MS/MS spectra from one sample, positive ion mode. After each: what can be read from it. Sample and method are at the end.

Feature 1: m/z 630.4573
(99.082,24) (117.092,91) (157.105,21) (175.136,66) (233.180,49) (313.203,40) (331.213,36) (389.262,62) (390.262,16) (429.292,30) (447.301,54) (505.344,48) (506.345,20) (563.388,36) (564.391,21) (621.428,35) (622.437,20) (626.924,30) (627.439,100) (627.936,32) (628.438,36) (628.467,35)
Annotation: Best ion formula, uncertain: C32H65NNaO9+. This ion alone may not settle the call. (p = 0.65). Retention 513 s.

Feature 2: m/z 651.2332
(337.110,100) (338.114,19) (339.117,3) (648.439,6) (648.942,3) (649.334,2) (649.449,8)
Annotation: Candidate ion formulas, none certain: C31H39O15+ (score 0.12, explains 66%). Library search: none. Retention 522 s.

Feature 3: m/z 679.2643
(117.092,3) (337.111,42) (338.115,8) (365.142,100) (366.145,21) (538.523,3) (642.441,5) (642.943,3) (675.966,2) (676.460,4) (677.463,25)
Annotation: Candidate ion formulas, none certain: C33H43O15+ (score 0.19, explains 58%). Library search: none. Retention 543 s.

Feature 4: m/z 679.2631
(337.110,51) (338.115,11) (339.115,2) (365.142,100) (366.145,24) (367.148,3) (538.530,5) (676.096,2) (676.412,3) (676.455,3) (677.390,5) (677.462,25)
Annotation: Candidate ion formulas, none certain: C33H43O15+ (score 0.27, explains 57%). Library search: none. Retention 546 s.

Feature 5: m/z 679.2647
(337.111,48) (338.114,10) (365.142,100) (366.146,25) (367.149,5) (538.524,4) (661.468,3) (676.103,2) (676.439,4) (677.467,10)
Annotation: Candidate ion formulas, none certain: C33H43O15+ (score 0.19, explains 67%). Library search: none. Retention 550 s.

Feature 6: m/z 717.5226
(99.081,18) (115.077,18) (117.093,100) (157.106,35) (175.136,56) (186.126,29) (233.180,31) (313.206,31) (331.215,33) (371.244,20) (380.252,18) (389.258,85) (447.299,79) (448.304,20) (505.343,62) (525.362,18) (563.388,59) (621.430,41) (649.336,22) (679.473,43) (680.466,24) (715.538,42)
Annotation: By mass alone: 117.093 C6H13O2+, 115.077 C6H11O2+. Formula: undetermined. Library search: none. Retention 551 s.

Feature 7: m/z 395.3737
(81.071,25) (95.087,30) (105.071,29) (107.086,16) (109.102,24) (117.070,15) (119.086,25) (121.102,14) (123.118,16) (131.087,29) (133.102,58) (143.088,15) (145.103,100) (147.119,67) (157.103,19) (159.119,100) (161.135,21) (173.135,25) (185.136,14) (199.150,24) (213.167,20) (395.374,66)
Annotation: By mass alone: 123.118 C9H15+, 109.102 C8H13+, 107.086 C8H11+, 95.087 C7H11+, 81.071 C6H9+. Formula: undetermined. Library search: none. Retention 554 s.

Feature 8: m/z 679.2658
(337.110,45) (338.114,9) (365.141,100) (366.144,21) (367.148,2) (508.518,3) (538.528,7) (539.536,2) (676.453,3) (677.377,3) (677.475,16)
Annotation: Candidate ion formulas, none certain: C33H43O15+ (score 0.12, explains 64%). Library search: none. Retention 560 s.

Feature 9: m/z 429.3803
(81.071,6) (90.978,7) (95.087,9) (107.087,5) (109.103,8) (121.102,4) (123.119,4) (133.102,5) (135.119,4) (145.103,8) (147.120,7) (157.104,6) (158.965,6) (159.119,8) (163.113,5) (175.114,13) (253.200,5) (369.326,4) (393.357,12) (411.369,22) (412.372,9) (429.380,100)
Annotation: Mass differences fit H2O to 411.369, 2 H2O to 393.357. By mass alone: 135.119 C10H15+, 123.119 C9H15+, 121.102 C9H13+, 109.103 C8H13+, 107.087 C8H11+, 95.087 C7H11+, 81.071 C6H9+. Candidate ion formulas, none certain: C23H49N4O3+ (score 0.09, explains 71%). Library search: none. Retention 564 s.

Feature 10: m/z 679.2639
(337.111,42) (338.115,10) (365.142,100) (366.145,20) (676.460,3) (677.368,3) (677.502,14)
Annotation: Candidate ion formulas, none certain: C33H43O15+ (score 0.27, explains 72%). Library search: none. Retention 575 s.

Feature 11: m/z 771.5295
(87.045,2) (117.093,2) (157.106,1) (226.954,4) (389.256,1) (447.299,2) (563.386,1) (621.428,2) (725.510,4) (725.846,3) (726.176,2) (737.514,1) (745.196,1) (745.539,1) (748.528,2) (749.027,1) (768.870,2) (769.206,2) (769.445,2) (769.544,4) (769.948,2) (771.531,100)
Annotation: By mass alone: 87.045 C4H7O2+. Formula: undetermined. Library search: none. Retention 584 s.

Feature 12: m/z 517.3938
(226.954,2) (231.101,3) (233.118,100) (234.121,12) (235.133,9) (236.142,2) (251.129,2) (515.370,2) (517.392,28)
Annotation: Best ion formula, uncertain: C30H54NaO5+. A better scan would help confirm this. (p = 0.75). Retention 584 s.

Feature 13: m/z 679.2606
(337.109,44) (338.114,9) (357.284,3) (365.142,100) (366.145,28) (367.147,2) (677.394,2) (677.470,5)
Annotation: Candidate ion formulas, none certain: C33H43O15+ (score 0.34, explains 84%). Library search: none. Retention 584 s.

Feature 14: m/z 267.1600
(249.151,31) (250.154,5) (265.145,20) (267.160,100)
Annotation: Mass differences fit H2O to 249.151. Likely formula C15H22O4 ([M+H]+, ion C15H23O4+). (p = 0.88). Retention 592 s.

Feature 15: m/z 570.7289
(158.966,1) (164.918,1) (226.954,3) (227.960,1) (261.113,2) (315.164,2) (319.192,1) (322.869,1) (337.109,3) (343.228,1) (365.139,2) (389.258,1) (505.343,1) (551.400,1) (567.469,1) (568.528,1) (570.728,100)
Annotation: Reads as inorganic or metal-containing ion. A better scan would help confirm this. (p = 0.59). Retention 597 s.

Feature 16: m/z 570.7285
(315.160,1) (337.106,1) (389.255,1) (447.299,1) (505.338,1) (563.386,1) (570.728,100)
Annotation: Reads as inorganic or metal-containing ion. A better scan would help confirm this. (p = 0.74). Retention 600 s.

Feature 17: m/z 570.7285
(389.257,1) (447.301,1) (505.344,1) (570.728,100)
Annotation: Reads as inorganic or metal-containing ion. A better scan would help confirm this. (p = 0.76). Retention 602 s.

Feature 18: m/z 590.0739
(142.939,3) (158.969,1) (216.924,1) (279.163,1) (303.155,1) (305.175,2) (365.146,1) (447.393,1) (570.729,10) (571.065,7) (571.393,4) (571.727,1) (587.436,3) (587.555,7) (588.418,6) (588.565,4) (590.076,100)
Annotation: Reads as inorganic or metal-containing ion. (p = 0.80). Retention 608 s.

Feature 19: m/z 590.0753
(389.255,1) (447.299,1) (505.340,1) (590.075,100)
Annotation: Reads as inorganic or metal-containing ion. A better scan would help confirm this. (p = 0.78). Retention 616 s.

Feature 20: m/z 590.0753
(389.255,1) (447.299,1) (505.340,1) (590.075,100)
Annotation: Reads as inorganic or metal-containing ion. A better scan would help confirm this. (p = 0.78). Retention 618 s.

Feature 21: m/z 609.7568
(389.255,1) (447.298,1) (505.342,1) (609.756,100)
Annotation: Reads as inorganic or metal-containing ion. A better scan would help confirm this. (p = 0.69). Retention 629 s.

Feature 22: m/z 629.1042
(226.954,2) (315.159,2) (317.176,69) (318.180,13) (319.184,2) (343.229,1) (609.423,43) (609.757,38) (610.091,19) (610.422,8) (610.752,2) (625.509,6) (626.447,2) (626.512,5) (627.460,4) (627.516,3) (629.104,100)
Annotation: Reads as inorganic or metal-containing ion. A better scan would help confirm this. (p = 0.71). Retention 635 s.

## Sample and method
Species: Homo sapiens
Mass spectrometer: impact
This injection: clinical group: healthy; extract: methanol-water (1:1); material: feces; method: C18 reverse phase, positive ESI, Bruker Maxis Impact
Dataset: SEED Grants - - Fecal
Repository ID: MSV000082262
